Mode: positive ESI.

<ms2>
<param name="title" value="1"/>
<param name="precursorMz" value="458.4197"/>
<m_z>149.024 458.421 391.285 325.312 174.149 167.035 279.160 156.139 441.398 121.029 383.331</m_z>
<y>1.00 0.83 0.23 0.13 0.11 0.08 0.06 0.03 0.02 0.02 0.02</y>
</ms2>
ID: Composition C27H56NO4+; not identified further. A better scan would help confirm this. Observed at 303 s.

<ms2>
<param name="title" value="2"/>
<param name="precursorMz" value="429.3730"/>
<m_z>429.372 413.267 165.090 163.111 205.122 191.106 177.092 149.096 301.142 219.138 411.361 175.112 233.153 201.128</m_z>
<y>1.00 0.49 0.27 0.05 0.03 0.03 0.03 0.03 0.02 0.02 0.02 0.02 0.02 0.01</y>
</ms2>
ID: Composition C29H49O2+; not identified further. A better scan would help confirm this. Observed at 325 s.

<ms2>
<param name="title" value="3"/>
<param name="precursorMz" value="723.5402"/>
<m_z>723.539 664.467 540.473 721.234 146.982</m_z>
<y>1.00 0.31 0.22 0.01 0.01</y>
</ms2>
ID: Tentatively the lipid SM 34:2;O2 (C39H77N2O6P, [M+Na]+). Confidence 0.55. Observed at 312 s.

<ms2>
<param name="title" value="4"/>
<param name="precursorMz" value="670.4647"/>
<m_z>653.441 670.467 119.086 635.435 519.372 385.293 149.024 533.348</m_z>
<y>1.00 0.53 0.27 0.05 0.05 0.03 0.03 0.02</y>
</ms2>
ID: Fragment formulas: 653.441 C40H61O7+, 635.435 C40H59O6+, 119.086 C9H11+. C40H64NO7+; most likely C40H60O7 as [M+NH4]+. No structure assigned. Confidence 0.78. Observed at 318 s.
Possible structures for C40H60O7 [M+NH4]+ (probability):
  CCCCCCCCCCCCCCCCCC(=O)OCC(O)C1OC(c2ccc(C)cc2)OC2COC(c3ccc(C)cc3)OC21: 0.30
  CCCCCCCCCCCCCCCCCC(=O)OCC(O)C1OC(c2ccc(C)c(C)c2)OC2COC(c3ccccc3)OC21 (in silico): 0.03
  CCCCCCCCCCCCCCCC(=O)OCC(O)C1OC(c2ccc(CC)cc2)OC2COC(c3ccc(CC)cc3)OC21 (in silico): 0.03
  not listed: 0.64

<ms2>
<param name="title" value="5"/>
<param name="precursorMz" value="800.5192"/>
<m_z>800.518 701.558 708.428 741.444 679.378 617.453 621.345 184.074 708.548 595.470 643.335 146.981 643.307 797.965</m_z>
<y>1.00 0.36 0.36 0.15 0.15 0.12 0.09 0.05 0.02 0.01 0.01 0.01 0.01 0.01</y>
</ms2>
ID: Ion formula probably C48H70N3O7+. This ion alone may not settle the call. Observed at 321 s.

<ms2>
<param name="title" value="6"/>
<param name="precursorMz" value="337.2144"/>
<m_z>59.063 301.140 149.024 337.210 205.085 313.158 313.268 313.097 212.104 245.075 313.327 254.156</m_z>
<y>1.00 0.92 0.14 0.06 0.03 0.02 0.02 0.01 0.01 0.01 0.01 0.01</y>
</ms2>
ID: Likely metal adduct ion. Confidence 0.54. Observed at 308 s.

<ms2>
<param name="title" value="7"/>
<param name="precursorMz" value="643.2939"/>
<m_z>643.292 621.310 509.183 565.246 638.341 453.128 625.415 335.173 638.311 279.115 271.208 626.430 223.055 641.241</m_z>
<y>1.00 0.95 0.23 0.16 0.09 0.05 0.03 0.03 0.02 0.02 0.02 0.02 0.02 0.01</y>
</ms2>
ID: C33H50NaO7P2+; most likely C33H50O7P2 as [M+Na]+. No structure assigned. Observed at 298 s.

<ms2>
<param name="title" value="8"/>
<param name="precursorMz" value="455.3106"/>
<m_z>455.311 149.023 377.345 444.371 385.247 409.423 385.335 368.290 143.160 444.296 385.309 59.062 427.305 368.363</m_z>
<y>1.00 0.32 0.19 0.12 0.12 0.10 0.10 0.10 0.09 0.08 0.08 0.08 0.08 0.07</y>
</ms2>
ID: Ion formula probably C27H44NaO4+. This ion alone may not settle the call. Observed at 305 s.

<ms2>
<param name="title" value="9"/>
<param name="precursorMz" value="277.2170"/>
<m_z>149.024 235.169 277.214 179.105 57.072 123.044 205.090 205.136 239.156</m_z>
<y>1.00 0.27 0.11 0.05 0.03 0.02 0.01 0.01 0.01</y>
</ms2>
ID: Composition C18H29O2+; not identified further. A better scan would help confirm this. Some main peaks are unassigned, so the spectrum may be mixed. Observed at 317 s.

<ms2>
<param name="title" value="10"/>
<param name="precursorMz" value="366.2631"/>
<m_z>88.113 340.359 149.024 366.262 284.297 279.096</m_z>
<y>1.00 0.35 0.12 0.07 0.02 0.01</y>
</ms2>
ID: Ion formula probably C21H36NO4+. A better scan would help confirm this. Observed at 302 s.

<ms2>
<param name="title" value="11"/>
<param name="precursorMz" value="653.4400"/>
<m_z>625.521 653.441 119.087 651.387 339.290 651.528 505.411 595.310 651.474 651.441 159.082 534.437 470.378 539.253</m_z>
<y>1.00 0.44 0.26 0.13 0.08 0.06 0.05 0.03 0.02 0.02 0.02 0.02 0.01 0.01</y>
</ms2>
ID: Ion formula probably C40H61O7+. This ion alone may not settle the call. Some main peaks are unassigned, so the spectrum may be mixed. Observed at 323 s.

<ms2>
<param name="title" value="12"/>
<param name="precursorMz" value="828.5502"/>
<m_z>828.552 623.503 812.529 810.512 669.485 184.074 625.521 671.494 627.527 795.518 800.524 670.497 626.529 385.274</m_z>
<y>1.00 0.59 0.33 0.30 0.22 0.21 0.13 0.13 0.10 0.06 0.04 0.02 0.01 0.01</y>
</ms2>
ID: Peaks explained: 812.529 C47H75NO8P+, 800.524 C46H75NO8P+, 184.074 C5H15NO4P+. Ion formula probably C48H79NO8P+. Confidence 0.71. Observed at 322 s.

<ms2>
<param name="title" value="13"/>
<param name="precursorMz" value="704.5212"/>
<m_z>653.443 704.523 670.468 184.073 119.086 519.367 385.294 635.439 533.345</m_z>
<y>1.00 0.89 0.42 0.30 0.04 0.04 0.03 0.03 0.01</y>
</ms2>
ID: Composition C38H75NO8P+; not identified further. A better scan would help confirm this. Some main peaks are unassigned, so the spectrum may be mixed. Observed at 318 s.

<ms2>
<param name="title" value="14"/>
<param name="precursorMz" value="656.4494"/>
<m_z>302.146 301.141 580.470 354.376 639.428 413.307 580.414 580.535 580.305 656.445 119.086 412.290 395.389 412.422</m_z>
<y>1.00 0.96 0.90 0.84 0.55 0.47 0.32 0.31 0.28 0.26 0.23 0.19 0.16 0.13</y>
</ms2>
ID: Mass differences fit NH3 to 639.428. Fragments with one fitting formula: 119.086 C9H11+. Observed at 301 s.

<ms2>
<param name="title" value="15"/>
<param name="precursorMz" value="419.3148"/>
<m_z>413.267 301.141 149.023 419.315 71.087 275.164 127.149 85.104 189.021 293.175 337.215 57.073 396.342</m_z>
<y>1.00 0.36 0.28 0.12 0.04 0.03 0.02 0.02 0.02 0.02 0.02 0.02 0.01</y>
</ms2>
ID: Composition C26H43O4+; not identified further. A better scan would help confirm this. Some main peaks are unassigned, so the spectrum may be mixed. Observed at 297 s.

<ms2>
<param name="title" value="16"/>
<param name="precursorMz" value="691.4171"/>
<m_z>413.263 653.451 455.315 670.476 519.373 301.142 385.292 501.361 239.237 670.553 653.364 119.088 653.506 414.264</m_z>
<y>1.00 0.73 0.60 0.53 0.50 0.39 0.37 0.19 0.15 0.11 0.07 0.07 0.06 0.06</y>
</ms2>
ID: Ion formula probably C40H60NaO8+. A better scan would help confirm this. Observed at 305 s.

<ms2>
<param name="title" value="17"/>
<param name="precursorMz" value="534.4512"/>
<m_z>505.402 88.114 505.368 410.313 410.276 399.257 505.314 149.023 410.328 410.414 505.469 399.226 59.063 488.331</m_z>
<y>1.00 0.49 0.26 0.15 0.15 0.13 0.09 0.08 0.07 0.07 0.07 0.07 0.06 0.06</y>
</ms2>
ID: Ion formula probably C33H60NO4+. A better scan would help confirm this. Some main peaks are unassigned, so the spectrum may be mixed. Observed at 323 s.

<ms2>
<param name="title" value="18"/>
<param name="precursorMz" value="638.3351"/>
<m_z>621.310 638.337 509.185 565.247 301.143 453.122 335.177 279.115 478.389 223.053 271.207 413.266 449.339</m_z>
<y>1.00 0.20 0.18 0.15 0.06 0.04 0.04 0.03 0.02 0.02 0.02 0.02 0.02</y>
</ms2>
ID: Peaks explained: 621.310 C33H51O7P2+, 565.247 C29H43O7P2+, 509.185 C25H35O7P2+, 453.122 C21H27O7P2+. Ion formula probably C33H54NO7P2+. Confidence 0.59. Observed at 298 s.
Possible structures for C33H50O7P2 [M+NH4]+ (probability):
  CC(C)(C)c1ccc(OP2OCC3(CO2)COP(=O)(Oc2ccc(C(C)(C)C)cc2C(C)(C)C)OC3)c(C(C)(C)C)c1: 0.39
  not listed: 0.61

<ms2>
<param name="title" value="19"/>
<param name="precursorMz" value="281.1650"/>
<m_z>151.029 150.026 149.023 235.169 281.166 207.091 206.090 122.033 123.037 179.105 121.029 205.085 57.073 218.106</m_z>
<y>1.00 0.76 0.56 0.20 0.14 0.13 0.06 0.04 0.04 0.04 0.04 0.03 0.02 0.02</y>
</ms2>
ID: Composition C16H23O4+; not identified further. The selected precursor is its M+2 isotope peak. Observed at 320 s.

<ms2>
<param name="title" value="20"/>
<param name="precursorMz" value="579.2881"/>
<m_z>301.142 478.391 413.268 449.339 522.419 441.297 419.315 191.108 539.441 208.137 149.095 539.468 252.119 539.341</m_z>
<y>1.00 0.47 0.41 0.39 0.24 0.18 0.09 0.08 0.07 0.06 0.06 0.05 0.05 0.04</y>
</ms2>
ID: Ion formula probably C32H44NaO8+. A better scan would help confirm this. Confidence 0.85. Observed at 298 s.

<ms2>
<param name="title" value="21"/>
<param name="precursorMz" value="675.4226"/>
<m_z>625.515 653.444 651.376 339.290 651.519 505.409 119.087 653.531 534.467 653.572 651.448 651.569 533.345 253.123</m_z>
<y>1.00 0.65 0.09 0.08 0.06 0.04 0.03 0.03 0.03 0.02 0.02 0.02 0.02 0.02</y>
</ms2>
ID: Ion formula probably C40H60NaO7+. This ion alone may not settle the call. Some main peaks are unassigned, so the spectrum may be mixed. Observed at 323 s.

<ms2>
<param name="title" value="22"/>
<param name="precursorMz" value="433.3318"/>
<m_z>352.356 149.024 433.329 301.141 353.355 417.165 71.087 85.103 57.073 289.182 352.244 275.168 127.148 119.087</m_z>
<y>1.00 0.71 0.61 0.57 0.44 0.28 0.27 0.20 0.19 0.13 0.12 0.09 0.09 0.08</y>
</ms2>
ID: Composition C27H45O4+; not identified further. A better scan would help confirm this. Some main peaks are unassigned, so the spectrum may be mixed. Observed at 308 s.

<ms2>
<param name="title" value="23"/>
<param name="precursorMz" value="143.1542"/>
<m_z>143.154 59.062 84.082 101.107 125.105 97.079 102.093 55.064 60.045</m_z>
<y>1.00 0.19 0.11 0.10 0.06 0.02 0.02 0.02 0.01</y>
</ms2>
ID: Ion formula probably C8H19N2+. This ion alone may not settle the call. Observed at 304 s.

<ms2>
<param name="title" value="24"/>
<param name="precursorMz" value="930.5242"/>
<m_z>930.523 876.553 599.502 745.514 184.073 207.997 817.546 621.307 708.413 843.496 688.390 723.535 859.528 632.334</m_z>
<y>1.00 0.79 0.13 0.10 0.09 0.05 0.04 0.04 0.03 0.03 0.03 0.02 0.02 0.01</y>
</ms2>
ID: Ion formula probably C52H78NNaO10P+. This ion alone may not settle the call. Observed at 309 s.

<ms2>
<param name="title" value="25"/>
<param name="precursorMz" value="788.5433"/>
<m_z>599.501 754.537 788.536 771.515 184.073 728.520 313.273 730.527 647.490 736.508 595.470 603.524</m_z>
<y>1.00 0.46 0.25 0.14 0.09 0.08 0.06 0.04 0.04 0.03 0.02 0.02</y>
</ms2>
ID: Fragments: 771.515 C42H76O10P+, 728.520 C40H75NO8P+, 313.273 C19H37O3+, 184.073 C5H15NO4P+. Composition C42H79NO10P+; not identified further. Observed at 326 s.

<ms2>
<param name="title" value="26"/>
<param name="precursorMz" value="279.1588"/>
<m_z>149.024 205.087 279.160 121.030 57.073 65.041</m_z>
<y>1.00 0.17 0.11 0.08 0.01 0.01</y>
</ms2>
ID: Fragment formulas: 205.087 C12H13O3+, 149.024 C8H5O3+, 121.030 C7H5O2+. [M+H]+ of C16H22O4; a weak lead is Dibutyl phthalate, CCCCOC(=O)c1ccccc1C(=O)OCCCC or something close to it. Class: Benzene and substituted derivatives. Confidence 0.52. Observed at 302 s.
Possible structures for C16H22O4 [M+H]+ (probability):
  Octyl hydrogen phthalate, CCCCCCCCOC(=O)c1ccccc1C(=O)O: 0.30
  Dibutyl phthalate, CCCCOC(=O)c1ccccc1C(=O)OCCCC: 0.16
  Diisobutyl phthalate, CC(C)COC(=O)c1ccccc1C(=O)OCC(C)C: 0.06
  Butyl isobutyl phthalate, CCCCOC(=O)c1ccccc1C(=O)OCC(C)C: 0.03
  not listed: 0.45

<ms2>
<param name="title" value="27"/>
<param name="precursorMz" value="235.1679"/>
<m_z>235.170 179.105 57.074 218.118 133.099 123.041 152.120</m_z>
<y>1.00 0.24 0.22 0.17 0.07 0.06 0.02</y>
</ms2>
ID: Ion formula probably C15H23O2+. The call may need more than this one scan. Observed at 320 s.

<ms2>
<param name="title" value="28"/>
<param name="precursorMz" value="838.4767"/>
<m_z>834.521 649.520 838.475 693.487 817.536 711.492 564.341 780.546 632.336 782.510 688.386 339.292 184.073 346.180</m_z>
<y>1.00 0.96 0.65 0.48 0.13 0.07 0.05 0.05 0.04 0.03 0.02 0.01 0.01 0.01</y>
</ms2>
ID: Ion formula probably C48H69KN3O7+. This ion alone may not settle the call. Observed at 319 s.

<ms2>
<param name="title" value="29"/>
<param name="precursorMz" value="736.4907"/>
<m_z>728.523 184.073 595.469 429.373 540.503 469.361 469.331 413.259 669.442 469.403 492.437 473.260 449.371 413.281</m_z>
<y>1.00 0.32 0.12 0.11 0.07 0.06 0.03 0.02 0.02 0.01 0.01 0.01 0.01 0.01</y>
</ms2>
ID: Ion formula probably C41H71NO8P+. A better scan would help confirm this. Some main peaks are unassigned, so the spectrum may be mixed. Observed at 326 s.

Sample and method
Organism or sample type: Mus musculus
Time: 1 year old
Material: retinal tissue
Method: QTOF positive mode
Sex: male
Data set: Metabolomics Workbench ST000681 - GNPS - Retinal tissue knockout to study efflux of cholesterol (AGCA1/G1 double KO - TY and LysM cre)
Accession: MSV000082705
